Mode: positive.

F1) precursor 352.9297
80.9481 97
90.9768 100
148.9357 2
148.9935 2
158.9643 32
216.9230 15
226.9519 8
Reads as inorganic or metal-containing ion. tR 0.6 min.

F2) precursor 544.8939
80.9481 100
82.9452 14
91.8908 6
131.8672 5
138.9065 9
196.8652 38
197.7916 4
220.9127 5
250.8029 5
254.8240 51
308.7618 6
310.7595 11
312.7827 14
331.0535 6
Reads as inorganic or metal-containing ion. tR 0.6 min.

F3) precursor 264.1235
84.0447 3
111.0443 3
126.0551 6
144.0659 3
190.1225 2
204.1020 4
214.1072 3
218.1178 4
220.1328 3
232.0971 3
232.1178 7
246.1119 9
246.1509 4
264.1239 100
Tentative composition C14H18NO4+. tR 0.7 min.
Fragment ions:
- 264.1239 precursor
- 246.1119 C14H16NO3+ (H2O lost)
- 232.0971 C13H14NO3+ (CH4O lost)
- 220.1328 C13H18NO2+ (CO2 lost)
- 218.1178 C13H16NO2+ (CH2O2 lost)
- 214.1072 C10H16NO4+ (C4H2 lost)
- 204.1020 C12H14NO2+ (C2H4O2 lost)
- 190.1225 C12H16NO+ (C2H2O3 lost)
- 144.0659 C6H10NO3+
- 126.0551 C6H8NO2+
- 111.0443 C6H7O2+
- 84.0447 C4H6NO+

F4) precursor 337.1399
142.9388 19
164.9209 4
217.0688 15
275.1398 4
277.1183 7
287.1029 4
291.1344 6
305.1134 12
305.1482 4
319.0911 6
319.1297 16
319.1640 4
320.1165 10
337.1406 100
Ion formula C16H21N2O6+; adduct and structure open. This scan alone may not settle the call. tR 0.7 min.
Fragment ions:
- 337.1406 precursor
- 319.1297 C16H19N2O5+ (H2O lost)
- 305.1134 C15H17N2O5+ (CH4O lost)
- 291.1344 C15H19N2O4+ (CH2O2 lost)
- 287.1029 C15H15N2O4+ (CH6O2 lost)
- 277.1183 C14H17N2O4+ (C2H4O2 lost)
- 275.1398 C15H19N2O3+ (CH2O3 lost)

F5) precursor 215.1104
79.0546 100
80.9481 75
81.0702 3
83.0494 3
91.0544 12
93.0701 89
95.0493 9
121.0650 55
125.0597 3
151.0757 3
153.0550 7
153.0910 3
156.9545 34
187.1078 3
Tentative composition C11H19O2S+. tR 0.7 min.
Fragment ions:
- 121.0650 C8H9O+ (C3H10OS lost)
- 95.0493 C6H7O+
- 93.0701 C7H9+
- 91.0544 C7H7+
- 79.0546 C6H7+

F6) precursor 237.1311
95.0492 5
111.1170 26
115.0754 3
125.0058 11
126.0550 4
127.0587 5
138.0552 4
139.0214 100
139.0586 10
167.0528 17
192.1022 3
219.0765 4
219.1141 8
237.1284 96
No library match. Ranked ion formulas (unconfirmed): C14H21OS+ (48% of fragment height). Small ions: 111.1170 C8H15+, 95.0492 C6H7O+. tR 0.8 min.

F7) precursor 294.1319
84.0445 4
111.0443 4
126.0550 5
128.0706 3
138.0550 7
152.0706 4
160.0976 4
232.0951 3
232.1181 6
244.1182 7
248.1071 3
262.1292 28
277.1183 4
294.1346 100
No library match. No confident formula. Small ions: 152.0706 C8H10NO2+, 138.0550 C7H8NO2+, 128.0706 C6H10NO2+, 126.0550 C6H8NO2+, 111.0443 C6H7O2+, 84.0445 C4H6NO+. tR 0.9 min.

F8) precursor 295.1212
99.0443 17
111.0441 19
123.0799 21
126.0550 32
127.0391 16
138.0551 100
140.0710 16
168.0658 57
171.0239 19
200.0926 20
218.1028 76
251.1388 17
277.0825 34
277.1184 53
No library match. No confident formula. Small ions: 140.0710 C7H10NO2+, 138.0551 C7H8NO2+, 126.0550 C6H8NO2+, 111.0441 C6H7O2+, 99.0443 C5H7O2+. tR 0.9 min.

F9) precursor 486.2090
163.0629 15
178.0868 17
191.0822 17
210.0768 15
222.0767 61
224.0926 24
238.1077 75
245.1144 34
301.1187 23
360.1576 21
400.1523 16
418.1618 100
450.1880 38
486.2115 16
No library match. No confident formula. Neutral losses: 2 H2O to 450.1880. tR 1.1 min.

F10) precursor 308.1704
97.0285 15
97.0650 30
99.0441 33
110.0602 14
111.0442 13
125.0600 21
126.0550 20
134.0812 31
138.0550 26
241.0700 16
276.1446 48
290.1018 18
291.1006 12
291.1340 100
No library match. No confident formula. Neutral losses: CH4O to 276.1446. Small ions: 134.0812 C5H12NO3+, 99.0441 C5H7O2+, 97.0650 C6H9O+, 97.0285 C5H5O2+. tR 1.5 min.

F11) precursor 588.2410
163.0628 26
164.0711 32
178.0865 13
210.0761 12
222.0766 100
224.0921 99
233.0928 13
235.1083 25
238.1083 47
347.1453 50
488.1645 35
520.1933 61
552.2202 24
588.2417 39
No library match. Ranked ion formulas (unconfirmed): C26H42N3O8S2+ (100% of fragment height). Neutral losses: 2 H2O to 552.2202. tR 1.9 min.

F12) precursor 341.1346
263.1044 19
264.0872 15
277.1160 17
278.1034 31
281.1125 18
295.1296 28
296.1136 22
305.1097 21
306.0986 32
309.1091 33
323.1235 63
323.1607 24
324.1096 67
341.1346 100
Ion formula C15H21N2O7+; adduct and structure open. tR 2.5 min.
Fragment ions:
- 341.1346 precursor
- 323.1235 C15H19N2O6+ (H2O lost)
- 309.1091 C14H17N2O6+ (CH4O lost)
- 296.1136 C14H18NO6+ (CH3NO lost)
- 295.1296 C14H19N2O5+ (CH2O2 lost)
- 278.1034 C14H16NO5+ (CH5NO2 lost)
- 264.0872 C13H14NO5+ (C2H7NO2 lost)

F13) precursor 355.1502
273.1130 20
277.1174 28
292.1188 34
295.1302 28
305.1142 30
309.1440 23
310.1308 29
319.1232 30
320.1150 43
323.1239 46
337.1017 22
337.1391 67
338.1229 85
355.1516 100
Tentative composition C16H23N2O7+. This ion alone may not settle the call. tR 3.0 min.
Fragment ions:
- 355.1516 precursor
- 338.1229 C16H20NO7+ (NH3 lost)
- 337.1391 C16H21N2O6+ (H2O lost)
- 323.1239 C15H19N2O6+ (CH4O lost)
- 309.1440 C15H21N2O5+ (CH2O2 lost)
- 305.1142 C15H17N2O5+ (CH6O2 lost)
- 295.1302 C14H19N2O5+ (C2H4O2 lost)
- 292.1188 C15H18NO5+ (CH5NO2 lost)

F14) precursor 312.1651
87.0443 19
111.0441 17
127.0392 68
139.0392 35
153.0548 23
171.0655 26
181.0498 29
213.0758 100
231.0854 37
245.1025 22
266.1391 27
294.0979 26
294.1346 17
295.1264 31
Ion C12H26NO8+, likely [M+NH4]+ of C12H22O8; structure open. tR 3.1 min.
Fragment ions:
- 245.1025 C11H17O6+ (CH9NO2 lost)
- 213.0758 C10H13O5+ (C2H13NO3 lost)
- 181.0498 C9H9O4+
- 171.0655 C8H11O4+
- 153.0548 C8H9O3+
- 139.0392 C7H7O3+
- 127.0392 C6H7O3+
- 111.0441 C6H7O2+
- 87.0443 C4H7O2+

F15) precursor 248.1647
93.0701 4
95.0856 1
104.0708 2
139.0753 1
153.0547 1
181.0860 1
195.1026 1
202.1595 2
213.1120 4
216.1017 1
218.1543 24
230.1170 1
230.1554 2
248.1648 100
Ion C15H22NO2+, likely [M+H]+ of C15H21NO2; structure open. tR 3.8 min.
Fragment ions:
- 248.1648 precursor
- 218.1543 C14H20NO+ (CH2O lost)
- 202.1595 C14H20N+ (CH2O2 lost)
- 139.0753 C8H11O2+
- 104.0708 C4H10NO2+
- 95.0856 C7H11+
- 93.0701 C7H9+

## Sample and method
Source given for the study: Ocean Environmental Samples
MS platform: Q Exactive
Method: Q Exactive
Project: 220420 EcoHABMBARI0421 EnvMetabOrbi
Tags: Ocean
Accession: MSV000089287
